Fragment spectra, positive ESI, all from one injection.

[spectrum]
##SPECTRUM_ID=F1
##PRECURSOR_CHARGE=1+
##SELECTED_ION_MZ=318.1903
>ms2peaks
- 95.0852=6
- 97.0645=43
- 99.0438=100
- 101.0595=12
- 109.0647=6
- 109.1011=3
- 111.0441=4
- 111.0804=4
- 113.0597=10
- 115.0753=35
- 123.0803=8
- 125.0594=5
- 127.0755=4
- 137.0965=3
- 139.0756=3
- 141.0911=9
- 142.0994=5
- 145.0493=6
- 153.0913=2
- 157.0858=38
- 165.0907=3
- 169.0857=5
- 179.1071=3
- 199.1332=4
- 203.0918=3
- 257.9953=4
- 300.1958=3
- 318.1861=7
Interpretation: Likely formula C15H24O6 ([M+NH4]+, ion C15H28NO6+). Estimated probability 0.87. Retention 16.2 min.
Fragment ions: 95.0852 C7H11+ | 97.0645 C6H9O+ | 99.0438 C5H7O2+ | 101.0595 C5H9O2+ | 109.0647 C7H9O+ | 111.0441 C6H7O2+ | 111.0804 C7H11O+ | 113.0597 C6H9O2+ | 115.0753 C6H11O2+ | 123.0803 C8H11O+ | 125.0594 C7H9O2+ | 127.0755 C7H11O2+ | 141.0911 C8H13O2+ | 145.0493 C6H9O4+ | 157.0858 C8H13O3+ | 169.0857 C9H13O3+
Chance of each structure for C15H24O6 [M+NH4]+: CC=COC1C(C2COC(C)(C)O2)OC2OC(C)(C)OC21 (11%) | something else (89%)

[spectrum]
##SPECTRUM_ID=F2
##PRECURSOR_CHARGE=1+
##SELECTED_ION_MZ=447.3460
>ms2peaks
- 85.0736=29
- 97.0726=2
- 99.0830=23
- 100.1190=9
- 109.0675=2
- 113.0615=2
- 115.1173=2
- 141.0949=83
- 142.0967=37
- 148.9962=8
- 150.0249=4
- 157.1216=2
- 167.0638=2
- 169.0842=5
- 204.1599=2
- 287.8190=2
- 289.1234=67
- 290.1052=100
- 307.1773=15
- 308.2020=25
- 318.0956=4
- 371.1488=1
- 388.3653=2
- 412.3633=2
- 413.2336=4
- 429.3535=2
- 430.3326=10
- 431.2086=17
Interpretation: Best ion formula, uncertain: C28H47O4+. A better scan would help confirm this. Some main peaks are unassigned, so the spectrum may be mixed. Retention 16.3 min.

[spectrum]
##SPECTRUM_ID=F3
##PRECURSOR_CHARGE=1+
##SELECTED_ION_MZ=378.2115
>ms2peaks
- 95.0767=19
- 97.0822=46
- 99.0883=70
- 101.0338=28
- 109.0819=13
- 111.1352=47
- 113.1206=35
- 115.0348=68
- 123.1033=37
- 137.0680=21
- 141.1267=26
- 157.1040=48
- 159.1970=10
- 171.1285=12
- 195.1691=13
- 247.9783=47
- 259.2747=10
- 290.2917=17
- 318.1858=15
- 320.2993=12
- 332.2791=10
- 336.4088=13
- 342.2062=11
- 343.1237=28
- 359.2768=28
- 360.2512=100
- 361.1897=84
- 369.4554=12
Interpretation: Best ion formula, uncertain: C17H32NO8+. A better scan would help confirm this. Retention 16.3 min.

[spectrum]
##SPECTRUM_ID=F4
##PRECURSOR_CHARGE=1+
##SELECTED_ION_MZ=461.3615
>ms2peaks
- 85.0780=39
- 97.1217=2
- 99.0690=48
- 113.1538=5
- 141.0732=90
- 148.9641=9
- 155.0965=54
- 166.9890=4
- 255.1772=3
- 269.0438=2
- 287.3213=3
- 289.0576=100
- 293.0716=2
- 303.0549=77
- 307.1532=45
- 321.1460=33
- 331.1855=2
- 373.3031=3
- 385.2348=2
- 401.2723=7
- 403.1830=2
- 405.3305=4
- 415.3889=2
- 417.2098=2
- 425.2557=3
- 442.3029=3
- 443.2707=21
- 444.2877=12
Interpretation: Best ion formula, uncertain: C29H49O4+. A better scan would help confirm this. Some main peaks are unassigned, so the spectrum may be mixed. Retention 16.3 min.

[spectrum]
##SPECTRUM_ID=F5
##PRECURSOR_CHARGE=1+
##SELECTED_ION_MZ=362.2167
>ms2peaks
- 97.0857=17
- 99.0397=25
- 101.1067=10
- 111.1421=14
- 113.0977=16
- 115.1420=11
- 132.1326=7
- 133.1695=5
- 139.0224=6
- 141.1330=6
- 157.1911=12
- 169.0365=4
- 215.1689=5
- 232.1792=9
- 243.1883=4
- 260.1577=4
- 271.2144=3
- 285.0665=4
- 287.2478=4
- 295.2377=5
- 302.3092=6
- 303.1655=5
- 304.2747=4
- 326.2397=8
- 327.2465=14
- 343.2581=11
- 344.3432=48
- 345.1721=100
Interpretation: Composition C17H32NO7+; not identified further. A better scan would help confirm this. Retention 16.3 min.

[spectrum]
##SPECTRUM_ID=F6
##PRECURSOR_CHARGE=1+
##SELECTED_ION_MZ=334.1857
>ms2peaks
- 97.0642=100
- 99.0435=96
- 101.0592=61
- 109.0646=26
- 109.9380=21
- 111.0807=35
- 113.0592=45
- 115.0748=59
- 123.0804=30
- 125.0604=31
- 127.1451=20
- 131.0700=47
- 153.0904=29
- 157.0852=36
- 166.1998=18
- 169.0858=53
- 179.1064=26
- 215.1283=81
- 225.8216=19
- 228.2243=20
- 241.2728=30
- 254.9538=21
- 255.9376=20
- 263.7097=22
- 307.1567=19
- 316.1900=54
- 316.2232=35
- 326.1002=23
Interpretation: Best ion formula, uncertain: C15H28NO7+. The call may need more than this one scan. Estimated probability 0.81. Retention 16.3 min.
Fragment ions: 97.0642 C6H9O+ | 99.0435 C5H7O2+ | 101.0592 C5H9O2+ | 109.0646 C7H9O+ | 111.0807 C7H11O+ | 113.0592 C6H9O2+ | 115.0748 C6H11O2+ | 123.0804 C8H11O+ | 125.0604 C7H9O2+ | 131.0700 C6H11O3+ | 153.0904 C9H13O2+ | 157.0852 C8H13O3+ | 169.0858 C9H13O3+ | 179.1064 C11H15O2+ | 215.1283 C11H19O4+

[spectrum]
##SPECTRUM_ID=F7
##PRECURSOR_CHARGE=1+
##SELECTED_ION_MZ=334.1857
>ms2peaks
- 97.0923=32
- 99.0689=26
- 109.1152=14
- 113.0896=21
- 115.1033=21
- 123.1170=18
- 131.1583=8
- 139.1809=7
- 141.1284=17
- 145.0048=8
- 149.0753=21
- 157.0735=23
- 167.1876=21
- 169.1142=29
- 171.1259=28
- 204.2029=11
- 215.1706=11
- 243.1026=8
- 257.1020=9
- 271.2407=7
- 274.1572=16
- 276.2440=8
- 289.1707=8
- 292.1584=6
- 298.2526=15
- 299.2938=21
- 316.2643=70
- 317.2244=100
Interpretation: Fragments with one fitting formula: 123.1170 C9H15+. Retention 16.4 min.

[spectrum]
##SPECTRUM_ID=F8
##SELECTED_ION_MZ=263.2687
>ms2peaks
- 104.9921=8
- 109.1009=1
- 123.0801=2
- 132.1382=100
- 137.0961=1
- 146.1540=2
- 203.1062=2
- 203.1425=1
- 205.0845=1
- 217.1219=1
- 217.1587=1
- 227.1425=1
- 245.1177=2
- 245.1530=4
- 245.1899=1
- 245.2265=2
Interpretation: Best ion formula, uncertain: C14H35N2O2+. Estimated probability 0.74. Retention 16.4 min.
Fragment ions: 132.1382 C7H18NO+

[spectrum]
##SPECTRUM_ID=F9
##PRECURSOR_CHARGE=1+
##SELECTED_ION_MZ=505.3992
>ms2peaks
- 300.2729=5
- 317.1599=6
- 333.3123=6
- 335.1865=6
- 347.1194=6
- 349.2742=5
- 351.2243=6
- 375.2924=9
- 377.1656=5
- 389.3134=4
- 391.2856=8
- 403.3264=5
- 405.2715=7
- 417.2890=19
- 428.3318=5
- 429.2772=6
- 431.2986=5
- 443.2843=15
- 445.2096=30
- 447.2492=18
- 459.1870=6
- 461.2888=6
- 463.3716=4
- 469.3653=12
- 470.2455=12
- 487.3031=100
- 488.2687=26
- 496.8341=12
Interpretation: Best ion formula, uncertain: C30H53N2O4+. A better scan would help confirm this. Retention 16.4 min.

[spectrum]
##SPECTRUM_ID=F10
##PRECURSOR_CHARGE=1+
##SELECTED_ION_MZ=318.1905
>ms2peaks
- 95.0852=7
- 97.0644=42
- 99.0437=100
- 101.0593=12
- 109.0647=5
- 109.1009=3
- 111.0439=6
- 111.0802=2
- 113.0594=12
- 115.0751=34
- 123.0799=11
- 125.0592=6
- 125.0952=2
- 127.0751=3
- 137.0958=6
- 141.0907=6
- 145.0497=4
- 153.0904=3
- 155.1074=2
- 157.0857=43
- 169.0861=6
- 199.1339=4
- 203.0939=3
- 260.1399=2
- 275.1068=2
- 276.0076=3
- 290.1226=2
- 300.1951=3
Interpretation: Likely formula C15H24O6 ([M+NH4]+, ion C15H28NO6+). Estimated probability 0.87. Retention 16.4 min.
Fragment ions: 95.0852 C7H11+ | 97.0644 C6H9O+ | 99.0437 C5H7O2+ | 101.0593 C5H9O2+ | 109.0647 C7H9O+ | 111.0439 C6H7O2+ | 113.0594 C6H9O2+ | 115.0751 C6H11O2+ | 123.0799 C8H11O+ | 125.0592 C7H9O2+ | 137.0958 C9H13O+ | 141.0907 C8H13O2+ | 145.0497 C6H9O4+ | 157.0857 C8H13O3+ | 169.0861 C9H13O3+
Chance of each structure for C15H24O6 [M+NH4]+: CC=COC1C(C2COC(C)(C)O2)OC2OC(C)(C)OC21 (11%) | something else (89%)

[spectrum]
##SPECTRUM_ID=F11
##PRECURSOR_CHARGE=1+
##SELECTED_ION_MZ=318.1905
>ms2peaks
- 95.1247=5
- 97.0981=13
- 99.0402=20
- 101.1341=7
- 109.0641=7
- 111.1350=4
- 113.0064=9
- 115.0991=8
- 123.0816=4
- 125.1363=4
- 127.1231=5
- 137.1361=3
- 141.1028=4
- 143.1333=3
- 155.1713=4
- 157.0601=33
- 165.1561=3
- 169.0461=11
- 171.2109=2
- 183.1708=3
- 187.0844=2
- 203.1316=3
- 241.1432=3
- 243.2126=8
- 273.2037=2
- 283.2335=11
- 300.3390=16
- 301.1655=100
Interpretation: Composition C15H28NO6+; not identified further. A better scan would help confirm this. Retention 16.4 min.

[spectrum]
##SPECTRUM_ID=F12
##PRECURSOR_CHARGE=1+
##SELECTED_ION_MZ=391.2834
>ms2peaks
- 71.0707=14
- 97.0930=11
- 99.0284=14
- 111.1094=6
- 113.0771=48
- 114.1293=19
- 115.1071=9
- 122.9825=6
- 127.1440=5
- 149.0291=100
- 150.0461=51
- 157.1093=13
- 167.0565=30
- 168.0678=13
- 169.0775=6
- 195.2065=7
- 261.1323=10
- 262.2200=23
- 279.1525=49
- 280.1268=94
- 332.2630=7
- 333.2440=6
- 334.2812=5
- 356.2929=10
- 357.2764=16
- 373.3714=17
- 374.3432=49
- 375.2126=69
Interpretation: Best ion formula, uncertain: C24H39O4+. Some main peaks are unassigned, so the spectrum may be mixed. Retention 16.5 min.

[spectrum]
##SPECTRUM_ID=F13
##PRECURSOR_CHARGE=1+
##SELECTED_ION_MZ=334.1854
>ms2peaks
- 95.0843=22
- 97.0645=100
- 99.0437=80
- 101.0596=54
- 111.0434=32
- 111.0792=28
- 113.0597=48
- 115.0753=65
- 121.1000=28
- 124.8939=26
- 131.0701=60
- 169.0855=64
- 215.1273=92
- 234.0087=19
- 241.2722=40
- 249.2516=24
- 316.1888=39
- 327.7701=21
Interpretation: Best ion formula, uncertain: C15H28NO7+. The call may need more than this one scan. Estimated probability 0.81. Retention 16.6 min.
Fragment ions: 97.0645 C6H9O+ | 99.0437 C5H7O2+ | 101.0596 C5H9O2+ | 111.0434 C6H7O2+ | 113.0597 C6H9O2+ | 115.0753 C6H11O2+ | 121.1000 C9H13+ | 131.0701 C6H11O3+ | 169.0855 C9H13O3+ | 215.1273 C11H19O4+

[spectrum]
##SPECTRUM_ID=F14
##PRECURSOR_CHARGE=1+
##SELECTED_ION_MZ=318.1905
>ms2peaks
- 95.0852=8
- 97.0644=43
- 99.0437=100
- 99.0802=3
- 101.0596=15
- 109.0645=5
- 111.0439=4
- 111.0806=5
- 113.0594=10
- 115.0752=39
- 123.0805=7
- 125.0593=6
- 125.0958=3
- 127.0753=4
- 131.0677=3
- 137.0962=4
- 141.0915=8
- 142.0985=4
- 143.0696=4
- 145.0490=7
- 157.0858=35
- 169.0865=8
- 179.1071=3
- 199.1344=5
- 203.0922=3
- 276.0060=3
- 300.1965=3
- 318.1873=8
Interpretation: Likely formula C15H24O6 ([M+NH4]+, ion C15H28NO6+). Estimated probability 0.87. Retention 16.6 min.
Fragment ions: 95.0852 C7H11+ | 97.0644 C6H9O+ | 99.0437 C5H7O2+ | 101.0596 C5H9O2+ | 109.0645 C7H9O+ | 111.0439 C6H7O2+ | 111.0806 C7H11O+ | 113.0594 C6H9O2+ | 115.0752 C6H11O2+ | 123.0805 C8H11O+ | 125.0593 C7H9O2+ | 127.0753 C7H11O2+ | 141.0915 C8H13O2+ | 145.0490 C6H9O4+ | 157.0858 C8H13O3+ | 169.0865 C9H13O3+ | 318.1873 C15H28NO6+ (precursor)
Chance of each structure for C15H24O6 [M+NH4]+: CC=COC1C(C2COC(C)(C)O2)OC2OC(C)(C)OC21 (11%) | something else (89%)

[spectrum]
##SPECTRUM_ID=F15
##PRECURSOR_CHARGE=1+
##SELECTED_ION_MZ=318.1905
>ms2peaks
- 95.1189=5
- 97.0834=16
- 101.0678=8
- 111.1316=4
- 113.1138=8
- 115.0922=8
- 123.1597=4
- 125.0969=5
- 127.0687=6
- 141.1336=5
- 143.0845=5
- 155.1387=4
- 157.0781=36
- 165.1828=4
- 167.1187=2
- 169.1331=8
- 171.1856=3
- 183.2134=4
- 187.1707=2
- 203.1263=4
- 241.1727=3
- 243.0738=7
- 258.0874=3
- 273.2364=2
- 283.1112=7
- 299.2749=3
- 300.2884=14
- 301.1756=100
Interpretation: Composition C15H28NO6+; not identified further. A better scan would help confirm this. Some main peaks are unassigned, so the spectrum may be mixed. Retention 16.6 min.

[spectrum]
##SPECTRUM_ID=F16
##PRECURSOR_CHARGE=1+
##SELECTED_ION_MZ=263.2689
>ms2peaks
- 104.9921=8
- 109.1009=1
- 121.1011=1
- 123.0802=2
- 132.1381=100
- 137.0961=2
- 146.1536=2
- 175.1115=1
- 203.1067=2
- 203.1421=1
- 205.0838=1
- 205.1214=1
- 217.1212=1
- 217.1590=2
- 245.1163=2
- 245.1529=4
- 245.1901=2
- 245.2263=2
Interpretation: Best ion formula, uncertain: C14H35N2O2+. Estimated probability 0.74. Retention 16.6 min.
Fragment ions: 132.1381 C7H18NO+

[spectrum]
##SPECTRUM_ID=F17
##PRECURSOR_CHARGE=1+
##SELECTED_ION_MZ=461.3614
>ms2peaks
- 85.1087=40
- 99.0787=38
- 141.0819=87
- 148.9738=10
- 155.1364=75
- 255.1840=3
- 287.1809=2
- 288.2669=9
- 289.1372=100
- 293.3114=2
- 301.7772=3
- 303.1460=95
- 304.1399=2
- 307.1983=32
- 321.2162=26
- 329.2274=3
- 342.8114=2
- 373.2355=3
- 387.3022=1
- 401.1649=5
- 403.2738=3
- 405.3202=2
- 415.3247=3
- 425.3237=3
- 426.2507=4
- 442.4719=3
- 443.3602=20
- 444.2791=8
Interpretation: Best ion formula, uncertain: C29H49O4+. A better scan would help confirm this. Some main peaks are unassigned, so the spectrum may be mixed. Retention 16.7 min.

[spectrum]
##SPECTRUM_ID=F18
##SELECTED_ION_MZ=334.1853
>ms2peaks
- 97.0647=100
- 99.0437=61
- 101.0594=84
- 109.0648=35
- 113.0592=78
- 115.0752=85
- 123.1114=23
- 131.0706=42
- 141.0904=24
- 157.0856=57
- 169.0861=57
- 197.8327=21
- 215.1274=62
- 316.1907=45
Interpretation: Best ion formula, uncertain: C15H28NO7+. The call may need more than this one scan. Estimated probability 0.82. Retention 16.7 min.
Fragment ions: 97.0647 C6H9O+ | 99.0437 C5H7O2+ | 101.0594 C5H9O2+ | 109.0648 C7H9O+ | 113.0592 C6H9O2+ | 115.0752 C6H11O2+ | 131.0706 C6H11O3+ | 141.0904 C8H13O2+ | 157.0856 C8H13O3+ | 169.0861 C9H13O3+ | 215.1274 C11H19O4+

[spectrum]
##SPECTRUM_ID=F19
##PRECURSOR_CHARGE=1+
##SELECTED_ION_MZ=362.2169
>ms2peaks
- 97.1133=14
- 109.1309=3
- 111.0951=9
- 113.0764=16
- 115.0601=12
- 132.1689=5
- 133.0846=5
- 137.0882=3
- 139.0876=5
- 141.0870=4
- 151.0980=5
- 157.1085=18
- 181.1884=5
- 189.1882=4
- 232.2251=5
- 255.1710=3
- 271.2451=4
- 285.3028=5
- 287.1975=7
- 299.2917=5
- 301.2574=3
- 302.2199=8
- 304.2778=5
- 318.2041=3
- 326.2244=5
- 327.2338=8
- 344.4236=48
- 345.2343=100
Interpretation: Composition C17H32NO7+; not identified further. A better scan would help confirm this. Retention 16.8 min.

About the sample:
Mass spectrometer: LTQ Velos ETD
Method: LC-MS/MS lipidomics positive mode
Run type: blank
Dataset: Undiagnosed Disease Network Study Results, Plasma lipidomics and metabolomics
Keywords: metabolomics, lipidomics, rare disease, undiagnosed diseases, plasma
